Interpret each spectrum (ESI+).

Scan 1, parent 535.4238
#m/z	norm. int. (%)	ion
98.983	41
100.074	23
101.070	100	C4H9N2O+
102.070	18
113.129	6
117.044	7	C7H5N2+
133.079	7
181.898	7
198.910	63
216.919	7
264.266	7
282.280	15	C18H36NO+
284.294	6	C18H38NO+
293.221	6	C17H29N2O2+
299.306	9	C18H39N2O+
353.126	8
473.357	6
499.243	8
500.278	9
518.480	7
533.374	22
533.419	11
Assignment: Tentatively N-[2-(5-hydroxy-1H-indol-3-yl)ethyl]tricosanamide, CCCCCCCCCCCCCCCCCCCCCCC(=O)NCCc1c[nH]c2ccc(O)cc12 or a related isomer (C33H56N2O2, [M+Na]+). This ion alone may not settle the call. (p = 0.61). RT 8.8 min.

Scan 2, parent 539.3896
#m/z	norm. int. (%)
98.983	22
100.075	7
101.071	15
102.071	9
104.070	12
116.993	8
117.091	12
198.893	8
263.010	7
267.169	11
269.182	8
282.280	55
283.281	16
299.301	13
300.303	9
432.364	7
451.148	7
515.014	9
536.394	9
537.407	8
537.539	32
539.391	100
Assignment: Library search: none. No formula scored well. Small ions: 104.070 C4H10NO2+, 101.071 C4H9N2O+. RT 8.9 min.

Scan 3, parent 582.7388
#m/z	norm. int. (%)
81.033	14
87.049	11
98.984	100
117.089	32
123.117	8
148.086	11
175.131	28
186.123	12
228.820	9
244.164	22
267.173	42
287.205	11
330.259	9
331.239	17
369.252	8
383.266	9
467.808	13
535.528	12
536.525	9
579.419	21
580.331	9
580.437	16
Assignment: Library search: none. No formula scored well. Small ions: 148.086 C8H10N3+, 123.117 C9H15+. RT 9.0 min.

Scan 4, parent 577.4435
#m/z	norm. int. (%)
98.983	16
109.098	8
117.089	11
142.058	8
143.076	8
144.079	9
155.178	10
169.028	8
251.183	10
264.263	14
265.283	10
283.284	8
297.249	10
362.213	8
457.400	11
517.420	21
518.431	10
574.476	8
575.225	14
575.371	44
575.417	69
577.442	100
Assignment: Ion formula probably C35H61O6+. A better scan would help confirm this. Much of the strong signal is not assigned to this ion. RT 9.4 min.

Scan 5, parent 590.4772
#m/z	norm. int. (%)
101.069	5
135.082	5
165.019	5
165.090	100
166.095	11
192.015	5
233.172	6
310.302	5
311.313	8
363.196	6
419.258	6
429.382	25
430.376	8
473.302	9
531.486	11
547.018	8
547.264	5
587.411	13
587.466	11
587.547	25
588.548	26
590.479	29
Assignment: Ion formula probably C36H64NO5+. RT 9.8 min.

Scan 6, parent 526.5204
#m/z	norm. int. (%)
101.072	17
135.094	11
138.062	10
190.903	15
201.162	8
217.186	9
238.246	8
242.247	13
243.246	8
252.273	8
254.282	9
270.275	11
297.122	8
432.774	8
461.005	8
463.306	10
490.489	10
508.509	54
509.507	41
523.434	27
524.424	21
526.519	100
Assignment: Ion formula probably C33H68NO3+. RT 9.8 min.

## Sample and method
Source: Homo sapiens
Acquired on: maXis
Study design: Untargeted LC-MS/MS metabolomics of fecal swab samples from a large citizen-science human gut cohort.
Material: feces
Extract: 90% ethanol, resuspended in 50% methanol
Clinical group: unhealthy (not otherwise specified)
Data set: AmericanGut3K dataset
